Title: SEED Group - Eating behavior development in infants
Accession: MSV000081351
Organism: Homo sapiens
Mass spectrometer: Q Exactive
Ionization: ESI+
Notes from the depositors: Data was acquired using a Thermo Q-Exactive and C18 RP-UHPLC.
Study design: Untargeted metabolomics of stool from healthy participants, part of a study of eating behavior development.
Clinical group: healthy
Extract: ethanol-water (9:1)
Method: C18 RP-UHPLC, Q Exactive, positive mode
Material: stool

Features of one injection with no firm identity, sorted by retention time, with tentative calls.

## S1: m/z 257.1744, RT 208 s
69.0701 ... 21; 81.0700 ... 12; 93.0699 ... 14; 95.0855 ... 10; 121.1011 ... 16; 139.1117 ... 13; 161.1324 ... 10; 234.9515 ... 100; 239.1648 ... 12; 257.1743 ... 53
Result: Tentative composition C14H25O4+.

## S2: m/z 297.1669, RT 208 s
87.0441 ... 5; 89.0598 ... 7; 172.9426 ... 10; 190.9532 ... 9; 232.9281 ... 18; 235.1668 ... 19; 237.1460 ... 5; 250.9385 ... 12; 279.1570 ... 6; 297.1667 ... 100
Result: Tentative composition C14H26NaO5+. The call may need more than this one scan.

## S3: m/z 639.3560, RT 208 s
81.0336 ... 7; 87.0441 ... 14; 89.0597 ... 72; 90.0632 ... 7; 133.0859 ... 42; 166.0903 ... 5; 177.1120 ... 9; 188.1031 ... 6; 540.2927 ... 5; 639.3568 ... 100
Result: Ion C28H56NaO14+, likely [M+Na]+ of C28H56O14; structure open. This ion alone may not settle the call. (p = 0.89).
Assigned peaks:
  81.0336 C5H5O+
  87.0441 C4H7O2+
  89.0597 C4H9O2+
  177.1120 C8H17O4+
  639.3568 C28H56NaO14+ (precursor)

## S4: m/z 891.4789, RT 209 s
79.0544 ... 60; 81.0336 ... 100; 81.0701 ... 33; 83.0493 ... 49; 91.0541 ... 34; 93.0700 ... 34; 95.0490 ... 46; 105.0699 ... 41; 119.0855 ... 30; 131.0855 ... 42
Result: By mass alone: 131.0855 C10H11+, 119.0855 C9H11+, 105.0699 C8H9+, 93.0700 C7H9+, 91.0541 C7H7+, 83.0493 C5H7O+, 81.0701 C6H9+, 81.0336 C5H5O+, 79.0544 C6H7+. Commonly read as 91.0541 (benzyl or tropylium), though other structures fit.

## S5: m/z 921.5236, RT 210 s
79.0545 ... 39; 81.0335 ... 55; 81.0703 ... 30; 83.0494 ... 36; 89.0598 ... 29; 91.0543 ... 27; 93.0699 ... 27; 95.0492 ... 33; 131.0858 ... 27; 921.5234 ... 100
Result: Tentatively OCCOCCOCCOCCOCCOCCOCCOCCOCCOCCOCCOCCOCCOCCOCCOCCOCCOCCOCCOCCO (C40H82O21, [M+Na]+). This scan alone may not settle the call. (p = 0.60).
Possible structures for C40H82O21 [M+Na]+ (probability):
  60% OCCOCCOCCOCCOCCOCCOCCOCCOCCOCCOCCOCCOCCOCCOCCOCCOCCOCCOCCOCCO
  40% not listed
Assigned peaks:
  79.0545 C6H7+
  81.0335 C5H5O+
  81.0703 C6H9+
  83.0494 C5H7O+
  89.0598 C4H9O2+
  91.0543 C7H7+
  93.0699 C7H9+
  95.0492 C6H7O+
  131.0858 C10H11+
  921.5234 C40H82NaO21+ (precursor)

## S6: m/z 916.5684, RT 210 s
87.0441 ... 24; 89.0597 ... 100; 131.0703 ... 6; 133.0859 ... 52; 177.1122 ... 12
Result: Likely OCCOCCOCCOCCOCCOCCOCCOCCOCCOCCOCCOCCOCCOCCOCCOCCOCCOCCOCCOCCO (C40H82O21, [M+NH4]+). Likely class: Organooxygen compounds. (p = 0.77).
Possible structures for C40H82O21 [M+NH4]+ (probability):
  77% OCCOCCOCCOCCOCCOCCOCCOCCOCCOCCOCCOCCOCCOCCOCCOCCOCCOCCOCCOCCO
  23% not listed
Assigned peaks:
  87.0441 C4H7O2+
  89.0597 C4H9O2+ (piece *CCOCCO)
  131.0703 C6H11O3+
  177.1122 C8H17O4+ (piece *CCOCCOCCOCCO)

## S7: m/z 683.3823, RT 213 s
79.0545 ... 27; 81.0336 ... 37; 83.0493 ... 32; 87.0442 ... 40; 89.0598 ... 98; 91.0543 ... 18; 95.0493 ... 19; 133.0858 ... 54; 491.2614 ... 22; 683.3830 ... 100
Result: Tentative composition C30H60NaO15+. This ion alone may not settle the call. (p = 0.67).
Assigned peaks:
  79.0545 C6H7+
  81.0336 C5H5O+
  83.0493 C5H7O+
  87.0442 C4H7O2+
  89.0598 C4H9O2+
  91.0543 C7H7+
  95.0493 C6H7O+
  683.3830 C30H60NaO15+ (precursor)

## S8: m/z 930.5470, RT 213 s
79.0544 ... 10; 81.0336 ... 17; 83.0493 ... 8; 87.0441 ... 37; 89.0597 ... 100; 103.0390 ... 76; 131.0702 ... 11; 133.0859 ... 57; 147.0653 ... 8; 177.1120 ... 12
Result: Tentative composition C42H76N9O14+. This ion alone may not settle the call. (p = 0.69).
Assigned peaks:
  79.0544 C6H7+
  81.0336 C5H5O+
  83.0493 C5H7O+
  87.0441 C4H7O2+
  89.0597 C4H9O2+
  103.0390 C4H7O3+
  131.0702 C6H11O3+
  147.0653 C6H11O4+
  177.1120 C8H17O4+
